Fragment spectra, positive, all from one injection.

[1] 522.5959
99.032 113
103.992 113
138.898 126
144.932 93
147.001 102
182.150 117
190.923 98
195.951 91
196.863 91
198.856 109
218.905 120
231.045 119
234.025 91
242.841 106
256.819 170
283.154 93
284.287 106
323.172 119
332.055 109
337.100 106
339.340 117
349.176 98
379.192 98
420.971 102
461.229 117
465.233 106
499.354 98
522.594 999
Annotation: Ion formula probably C36H76N+. Much of the strong signal is not assigned to this ion. RT = 11.4 min

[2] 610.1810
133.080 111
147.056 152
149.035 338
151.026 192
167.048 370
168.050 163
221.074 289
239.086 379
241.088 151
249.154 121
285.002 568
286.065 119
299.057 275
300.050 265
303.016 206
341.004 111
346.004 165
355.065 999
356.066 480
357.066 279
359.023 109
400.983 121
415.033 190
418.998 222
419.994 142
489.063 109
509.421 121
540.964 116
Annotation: Likely siloxane background ion. A better scan would help confirm this. RT = 10.9 min

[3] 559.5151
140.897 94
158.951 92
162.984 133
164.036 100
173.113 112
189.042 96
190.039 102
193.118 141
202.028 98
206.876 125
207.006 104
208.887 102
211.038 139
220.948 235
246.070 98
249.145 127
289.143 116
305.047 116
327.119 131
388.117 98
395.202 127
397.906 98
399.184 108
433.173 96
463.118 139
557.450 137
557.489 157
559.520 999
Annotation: Ion formula probably C34H68N2NaO2+. Another ion of the same compound would help confirm this. RT = 12.1 min

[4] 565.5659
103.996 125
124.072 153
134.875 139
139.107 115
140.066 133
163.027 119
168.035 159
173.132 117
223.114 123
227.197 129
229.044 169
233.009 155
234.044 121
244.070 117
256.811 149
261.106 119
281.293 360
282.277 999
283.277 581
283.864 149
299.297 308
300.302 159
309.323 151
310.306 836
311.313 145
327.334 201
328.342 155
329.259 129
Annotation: Ion formula C36H73N2O2+; adduct and structure open. A better scan would help confirm this. Much of the strong signal is not assigned to this ion. RT = 10.5 min

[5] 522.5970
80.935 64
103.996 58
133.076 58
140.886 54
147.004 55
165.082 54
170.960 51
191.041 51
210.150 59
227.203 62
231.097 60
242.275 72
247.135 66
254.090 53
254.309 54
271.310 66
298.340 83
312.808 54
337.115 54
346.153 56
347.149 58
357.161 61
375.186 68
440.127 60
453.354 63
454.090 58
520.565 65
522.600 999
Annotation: Ion formula probably C36H76N+. RT = 10.9 min

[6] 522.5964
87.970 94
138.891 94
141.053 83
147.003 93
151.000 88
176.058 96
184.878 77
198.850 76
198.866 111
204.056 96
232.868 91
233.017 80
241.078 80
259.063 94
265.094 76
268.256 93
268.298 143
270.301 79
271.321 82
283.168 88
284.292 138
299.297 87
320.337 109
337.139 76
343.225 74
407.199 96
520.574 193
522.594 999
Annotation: Ion formula probably C36H76N+. RT = 10.3 min

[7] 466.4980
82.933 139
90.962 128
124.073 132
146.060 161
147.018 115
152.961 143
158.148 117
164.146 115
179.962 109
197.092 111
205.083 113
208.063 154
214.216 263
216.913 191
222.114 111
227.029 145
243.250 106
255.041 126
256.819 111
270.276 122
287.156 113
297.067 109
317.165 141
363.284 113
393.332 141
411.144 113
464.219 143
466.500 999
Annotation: Ion formula probably C31H64NO+. Much of the strong signal is not assigned to this ion. RT = 12.6 min

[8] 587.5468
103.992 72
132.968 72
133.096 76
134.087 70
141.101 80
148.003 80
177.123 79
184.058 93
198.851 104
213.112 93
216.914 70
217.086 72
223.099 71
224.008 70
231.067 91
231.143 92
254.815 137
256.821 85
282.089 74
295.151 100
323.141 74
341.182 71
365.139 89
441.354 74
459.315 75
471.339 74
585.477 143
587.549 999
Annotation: Ion formula probably C36H72N2NaO2+. Another ion of the same compound would help confirm this. RT = 10.5 min

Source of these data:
Study organism: Porites
Instrument: maXis
Method: maXis QTOF
Study: Coral Interface Metabolomics
